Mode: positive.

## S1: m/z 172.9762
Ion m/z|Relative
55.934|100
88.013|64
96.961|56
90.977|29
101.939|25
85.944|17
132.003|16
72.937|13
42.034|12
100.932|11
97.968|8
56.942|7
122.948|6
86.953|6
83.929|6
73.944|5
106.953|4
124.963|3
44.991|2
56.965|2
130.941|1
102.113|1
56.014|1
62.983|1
Likely inorganic or metal-containing ion. Elutes at 0.6 min.

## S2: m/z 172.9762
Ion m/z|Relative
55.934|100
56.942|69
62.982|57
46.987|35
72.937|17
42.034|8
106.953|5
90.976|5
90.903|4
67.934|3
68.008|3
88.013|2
Likely inorganic or metal-containing ion. Elutes at 0.6 min.

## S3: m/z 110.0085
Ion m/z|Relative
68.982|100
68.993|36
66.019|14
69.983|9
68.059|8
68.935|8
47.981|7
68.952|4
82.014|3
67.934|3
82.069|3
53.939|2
Ion formula probably CH4NO5+. Much of the strong signal is not assigned to this ion. Elutes at 0.6 min.

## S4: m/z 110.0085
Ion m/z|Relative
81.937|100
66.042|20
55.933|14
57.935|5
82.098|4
Likely inorganic or metal-containing ion. This scan alone may not settle the call. Elutes at 0.6 min.

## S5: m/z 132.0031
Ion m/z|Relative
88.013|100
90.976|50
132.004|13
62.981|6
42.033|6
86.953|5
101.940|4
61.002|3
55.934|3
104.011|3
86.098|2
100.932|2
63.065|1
Likely inorganic or metal-containing ion. This scan alone may not settle the call. Elutes at 0.6 min.

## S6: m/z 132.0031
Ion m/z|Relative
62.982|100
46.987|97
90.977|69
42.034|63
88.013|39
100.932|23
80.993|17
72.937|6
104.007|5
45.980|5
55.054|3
Likely inorganic or metal-containing ion. Elutes at 0.6 min.

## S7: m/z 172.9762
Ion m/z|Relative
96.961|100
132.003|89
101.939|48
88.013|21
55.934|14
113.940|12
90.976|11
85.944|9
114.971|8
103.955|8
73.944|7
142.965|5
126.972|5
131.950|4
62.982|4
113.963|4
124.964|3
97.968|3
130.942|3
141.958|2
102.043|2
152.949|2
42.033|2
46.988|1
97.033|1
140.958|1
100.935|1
Likely inorganic or metal-containing ion. Elutes at 0.6 min.

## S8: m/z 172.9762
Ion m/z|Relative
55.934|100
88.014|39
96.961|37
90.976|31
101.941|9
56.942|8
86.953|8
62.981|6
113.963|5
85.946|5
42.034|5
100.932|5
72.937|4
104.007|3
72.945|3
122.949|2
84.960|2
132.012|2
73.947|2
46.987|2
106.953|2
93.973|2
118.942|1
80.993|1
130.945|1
Likely inorganic or metal-containing ion. Elutes at 0.6 min.

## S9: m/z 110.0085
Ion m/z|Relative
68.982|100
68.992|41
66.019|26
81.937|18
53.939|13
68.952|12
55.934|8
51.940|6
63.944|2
Ion formula probably CH4NO5+. Much of the strong signal is not assigned to this ion. Elutes at 0.7 min.

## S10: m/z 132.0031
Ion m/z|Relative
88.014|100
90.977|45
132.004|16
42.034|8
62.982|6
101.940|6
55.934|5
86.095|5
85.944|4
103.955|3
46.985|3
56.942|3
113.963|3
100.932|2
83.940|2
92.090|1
Likely inorganic or metal-containing ion. This scan alone may not settle the call. Elutes at 0.7 min.

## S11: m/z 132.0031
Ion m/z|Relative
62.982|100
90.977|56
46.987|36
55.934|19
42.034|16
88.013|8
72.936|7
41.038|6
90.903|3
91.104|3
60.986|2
Likely inorganic or metal-containing ion. Elutes at 0.7 min.

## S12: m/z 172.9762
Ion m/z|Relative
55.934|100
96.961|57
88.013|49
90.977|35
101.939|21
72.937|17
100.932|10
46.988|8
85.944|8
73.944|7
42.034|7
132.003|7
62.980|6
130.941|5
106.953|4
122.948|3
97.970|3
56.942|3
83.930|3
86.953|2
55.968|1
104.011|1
Likely inorganic or metal-containing ion. Elutes at 0.7 min.

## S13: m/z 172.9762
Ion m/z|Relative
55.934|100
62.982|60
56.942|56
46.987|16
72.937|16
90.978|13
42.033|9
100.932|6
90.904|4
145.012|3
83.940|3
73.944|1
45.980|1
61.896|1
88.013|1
Likely inorganic or metal-containing ion. Elutes at 0.7 min.

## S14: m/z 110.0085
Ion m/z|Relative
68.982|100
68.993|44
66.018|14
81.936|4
Ion formula probably CH4NO5+. Much of the strong signal is not assigned to this ion. Elutes at 0.7 min.

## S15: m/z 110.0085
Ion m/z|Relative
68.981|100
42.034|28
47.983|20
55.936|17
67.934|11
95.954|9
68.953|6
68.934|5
Likely inorganic or metal-containing ion. Elutes at 0.7 min.

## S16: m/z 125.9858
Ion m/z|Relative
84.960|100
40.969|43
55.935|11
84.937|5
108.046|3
Likely inorganic or metal-containing ion. Elutes at 0.7 min.

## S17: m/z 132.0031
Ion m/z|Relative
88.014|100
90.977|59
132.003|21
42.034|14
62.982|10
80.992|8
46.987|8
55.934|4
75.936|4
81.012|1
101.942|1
Likely inorganic or metal-containing ion. This scan alone may not settle the call. Elutes at 0.7 min.

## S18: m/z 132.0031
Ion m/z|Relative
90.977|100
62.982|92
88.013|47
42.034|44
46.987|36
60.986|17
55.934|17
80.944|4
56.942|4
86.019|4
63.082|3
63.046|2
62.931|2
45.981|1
Likely inorganic or metal-containing ion. Elutes at 0.7 min.

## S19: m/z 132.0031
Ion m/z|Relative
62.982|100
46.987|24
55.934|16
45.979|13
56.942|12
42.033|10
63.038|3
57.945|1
Likely inorganic or metal-containing ion. Elutes at 0.7 min.

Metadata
Sample origin: Phaeobacter piscinae
Instrument: 6540 Q-TOF LC/MS
Preparation in this study: Cultures grown stagnant in IOCG medium at 25 C in 6-well plates, extracted, analysed by LC-MS/MS on an Agilent 6540 Q-TOF; five biological replicates per group.
Genotype: tdaB deletion mutant
Strain: S26
Time: 72 h
Genome: PRJNA266107
Data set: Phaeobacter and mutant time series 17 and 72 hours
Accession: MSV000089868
